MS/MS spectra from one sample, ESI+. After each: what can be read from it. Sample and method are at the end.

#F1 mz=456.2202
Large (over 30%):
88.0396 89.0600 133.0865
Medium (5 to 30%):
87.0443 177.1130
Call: Candidate ion formulas, none certain: C17H34N3O11+ 0.55. Assuming C17H34N3O11+: fragment formulas: 177.1130 C8H17O4+, 133.0865 C6H13O3+, 89.0600 C4H9O2+, 88.0396 C3H6NO2+, 87.0443 C4H7O2+. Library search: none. RT 9.7 min.

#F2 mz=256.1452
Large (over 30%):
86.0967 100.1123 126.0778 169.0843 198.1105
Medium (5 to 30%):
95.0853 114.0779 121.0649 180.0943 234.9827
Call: Low-mass fragments fit 121.0649 C8H9O+, 100.1123 C6H14N+, 86.0967 C5H12N+. Possible markers: 86.0967 (leucine or isoleucine immonium). No confident formula. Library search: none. RT 10.0 min.

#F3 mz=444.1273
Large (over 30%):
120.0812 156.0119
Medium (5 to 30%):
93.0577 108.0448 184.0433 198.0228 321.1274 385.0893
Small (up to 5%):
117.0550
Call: Candidate ion formulas, none certain: C18H26N3O6S2+ 0.63; C26H22NO4S+ 0.27. The first would be C18H25N3O6S2 as [M+H]+. Assuming C18H26N3O6S2+: main product ions: 385.0893 C16H21N2O5S2+, 321.1274 C16H21N2O3S+, 198.0228 C8H8NO3S+, 184.0433 C8H10NO2S+, 156.0119 C6H6NO2S+, 120.0812 C8H10N+, 117.0550 C5H9O3+, 108.0448 C6H6NO+. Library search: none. RT 10.0 min.

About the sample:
Instrument: Q Exactive
Study design: Swiss wastewater treatment plant effluent samples were measured by LC-HRMS/MS for retrospective non-target analysis in regulatory water monitoring. Samples come from many plants collected in two different weeks.
Preparation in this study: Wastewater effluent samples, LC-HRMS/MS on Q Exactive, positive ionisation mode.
Method: positive mode LC-MS/MS Q Exactive
Material: wastewater effluent
Study: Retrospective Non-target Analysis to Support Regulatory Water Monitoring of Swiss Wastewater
